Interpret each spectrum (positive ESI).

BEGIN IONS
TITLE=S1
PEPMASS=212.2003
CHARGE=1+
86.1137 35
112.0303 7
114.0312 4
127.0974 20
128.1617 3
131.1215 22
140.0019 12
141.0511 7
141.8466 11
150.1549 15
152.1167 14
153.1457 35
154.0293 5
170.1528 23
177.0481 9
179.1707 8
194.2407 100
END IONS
Best ion formula, uncertain: C13H26NO+. Much of the strong signal is not assigned to this ion. RT 4567 s.

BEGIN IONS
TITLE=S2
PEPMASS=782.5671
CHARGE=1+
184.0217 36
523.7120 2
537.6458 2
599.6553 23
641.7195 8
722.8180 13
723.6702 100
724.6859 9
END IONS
Best ion formula, uncertain: C44H81NO8P+. Much of the strong signal is not assigned to this ion. RT 4575 s.

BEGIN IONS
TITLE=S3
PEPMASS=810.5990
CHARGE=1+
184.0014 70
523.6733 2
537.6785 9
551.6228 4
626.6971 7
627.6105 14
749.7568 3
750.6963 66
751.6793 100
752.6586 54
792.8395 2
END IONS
Best ion formula, uncertain: C46H85NO8P+. Much of the strong signal is not assigned to this ion. RT 4580 s.

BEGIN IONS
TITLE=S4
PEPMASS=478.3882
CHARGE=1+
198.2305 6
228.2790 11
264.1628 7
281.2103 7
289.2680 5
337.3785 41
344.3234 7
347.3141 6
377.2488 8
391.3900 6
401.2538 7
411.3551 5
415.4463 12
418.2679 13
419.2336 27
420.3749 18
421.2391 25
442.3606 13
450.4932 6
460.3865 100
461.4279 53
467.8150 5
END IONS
Best ion formula, uncertain: C29H52NO4+. Much of the strong signal is not assigned to this ion. RT 4599 s.

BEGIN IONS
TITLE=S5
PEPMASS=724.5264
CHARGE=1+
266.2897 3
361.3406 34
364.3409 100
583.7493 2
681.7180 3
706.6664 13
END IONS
Composition C41H75NO7P+; not identified further. A better scan would help confirm this. Much of the strong signal is not assigned to this ion. RT 4604 s.

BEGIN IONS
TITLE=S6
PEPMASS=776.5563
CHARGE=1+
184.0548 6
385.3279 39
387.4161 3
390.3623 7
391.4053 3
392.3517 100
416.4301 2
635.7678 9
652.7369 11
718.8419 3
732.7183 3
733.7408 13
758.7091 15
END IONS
A weak lead: PE 40:5, C45H80NO8P, [M+H-H2O]+. RT 4609 s.
Peak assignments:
  m/z 392.3517 C25H46NO2+

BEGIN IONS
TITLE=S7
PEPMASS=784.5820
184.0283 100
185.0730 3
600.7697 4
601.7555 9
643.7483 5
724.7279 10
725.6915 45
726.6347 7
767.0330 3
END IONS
Best ion formula, uncertain: C44H83NO8P+. A better scan would help confirm this. RT 4613 s.
Peak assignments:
  m/z 184.0283 C8H9O3P+•

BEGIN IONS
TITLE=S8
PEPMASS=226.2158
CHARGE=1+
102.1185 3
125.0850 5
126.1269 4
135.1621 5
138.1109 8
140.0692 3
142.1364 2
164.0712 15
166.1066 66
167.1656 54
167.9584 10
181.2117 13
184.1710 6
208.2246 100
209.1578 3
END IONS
Best ion formula, uncertain: C14H28NO+. A better scan would help confirm this. Much of the strong signal is not assigned to this ion. RT 4624 s.

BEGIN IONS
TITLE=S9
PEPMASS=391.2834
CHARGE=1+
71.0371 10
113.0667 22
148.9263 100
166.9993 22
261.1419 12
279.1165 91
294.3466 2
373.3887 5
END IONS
Best ion formula, uncertain: C24H39O4+. A better scan would help confirm this. Much of the strong signal is not assigned to this ion. RT 4634 s.

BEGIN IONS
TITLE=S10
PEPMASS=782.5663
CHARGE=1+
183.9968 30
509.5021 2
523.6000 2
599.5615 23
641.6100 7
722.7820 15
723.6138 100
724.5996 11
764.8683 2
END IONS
Best ion formula, uncertain: C44H81NO8P+. A better scan would help confirm this. Much of the strong signal is not assigned to this ion. RT 4637 s.

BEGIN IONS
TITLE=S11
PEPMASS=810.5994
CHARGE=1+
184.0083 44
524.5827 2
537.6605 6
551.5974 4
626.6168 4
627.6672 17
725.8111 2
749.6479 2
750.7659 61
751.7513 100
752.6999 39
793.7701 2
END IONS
Best ion formula, uncertain: C46H85NO8P+. Much of the strong signal is not assigned to this ion. RT 4641 s.

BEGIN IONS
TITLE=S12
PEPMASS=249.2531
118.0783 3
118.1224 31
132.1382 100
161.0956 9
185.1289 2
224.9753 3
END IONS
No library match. No formula scored well. Fragments with one fitting formula: 132.1382 C7H18NO+, 118.1224 C6H16NO+. RT 4662 s.

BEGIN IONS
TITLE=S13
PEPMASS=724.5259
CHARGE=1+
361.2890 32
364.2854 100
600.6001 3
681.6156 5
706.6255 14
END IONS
Composition C41H75NO7P+; not identified further. Class: Glycerophospholipids. A better scan would help confirm this. RT 4665 s.
Peak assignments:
  m/z 364.2854 C22H38NO3+
  m/z 361.2890 C27H37+

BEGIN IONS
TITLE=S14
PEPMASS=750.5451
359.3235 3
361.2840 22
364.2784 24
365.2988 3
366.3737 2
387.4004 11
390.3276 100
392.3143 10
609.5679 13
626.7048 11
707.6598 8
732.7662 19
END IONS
Best ion formula, uncertain: C43H77NO7P+. A better scan would help confirm this. RT 4668 s.
Peak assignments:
  m/z 392.3143 C24H42NO3+
  m/z 387.4004 C28H51+

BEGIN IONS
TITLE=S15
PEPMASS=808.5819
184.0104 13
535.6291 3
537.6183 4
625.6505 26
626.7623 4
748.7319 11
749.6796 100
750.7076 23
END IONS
Composition C46H83NO8P+; not identified further. A better scan would help confirm this. Much of the strong signal is not assigned to this ion. RT 4671 s.

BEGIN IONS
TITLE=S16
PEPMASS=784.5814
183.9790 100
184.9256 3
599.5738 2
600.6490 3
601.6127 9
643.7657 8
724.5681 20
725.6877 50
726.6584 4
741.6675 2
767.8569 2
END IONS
A weak lead: PC 36:3, C44H82NO8P, [M+H]+. A better scan would help confirm this. RT 4676 s.

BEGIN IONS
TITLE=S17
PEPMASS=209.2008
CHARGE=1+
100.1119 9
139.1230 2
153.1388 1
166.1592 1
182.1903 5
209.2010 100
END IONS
Likely formula C13H24N2 ([M+H]+, ion C13H25N2+). RT 4680 s.
Peak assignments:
  m/z 209.2010 C13H25N2+ precursor
  m/z 182.1903 C12H24N+
  m/z 166.1592 C11H20N+
  m/z 153.1388 C9H17N2+
  m/z 139.1230 C8H15N2+
  m/z 100.1119 C6H14N+

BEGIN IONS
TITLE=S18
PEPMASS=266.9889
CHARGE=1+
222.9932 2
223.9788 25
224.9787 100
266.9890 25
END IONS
Likely inorganic or metal-containing ion. RT 4687 s.

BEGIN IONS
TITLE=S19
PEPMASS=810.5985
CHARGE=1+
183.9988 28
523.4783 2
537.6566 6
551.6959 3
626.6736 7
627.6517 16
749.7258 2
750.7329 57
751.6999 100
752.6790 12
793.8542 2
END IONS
Best ion formula, uncertain: C46H85NO8P+. Much of the strong signal is not assigned to this ion. RT 4703 s.

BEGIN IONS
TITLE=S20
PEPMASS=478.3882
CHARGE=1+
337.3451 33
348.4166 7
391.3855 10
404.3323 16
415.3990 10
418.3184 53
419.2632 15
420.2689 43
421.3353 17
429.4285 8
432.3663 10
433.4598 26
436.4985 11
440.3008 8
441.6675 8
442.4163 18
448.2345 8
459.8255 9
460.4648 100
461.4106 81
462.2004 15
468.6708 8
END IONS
Best ion formula, uncertain: C29H52NO4+. Much of the strong signal is not assigned to this ion. RT 4721 s.

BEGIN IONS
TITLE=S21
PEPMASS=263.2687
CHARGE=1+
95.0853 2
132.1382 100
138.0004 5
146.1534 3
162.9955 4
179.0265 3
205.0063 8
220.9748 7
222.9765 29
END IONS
Best ion formula, uncertain: C14H35N2O2+. RT 4722 s.
Peak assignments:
  m/z 132.1382 C7H18NO+

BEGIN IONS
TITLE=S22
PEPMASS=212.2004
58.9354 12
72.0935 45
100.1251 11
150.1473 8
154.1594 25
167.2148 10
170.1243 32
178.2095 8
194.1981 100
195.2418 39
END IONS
Best ion formula, uncertain: C13H26NO+. Much of the strong signal is not assigned to this ion. RT 4732 s.

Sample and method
Species: Papio anubis
MS platform: LTQ Orbitrap Velos (Thermo Scientific)
Preparation in this study: Lipid extraction from fetal left ventricle tissue; nanoACQUITY UPLC HSS T3 reverse-phase column, positive ESI, LTQ Orbitrap Velos, m/z 200-2000.
Material: fetal cardiac tissue
Project: MetaboLights MTBLS426 - GNPS Sexual dimorphism in the fetal cardiac response to maternal nutrient restriction.
Accession: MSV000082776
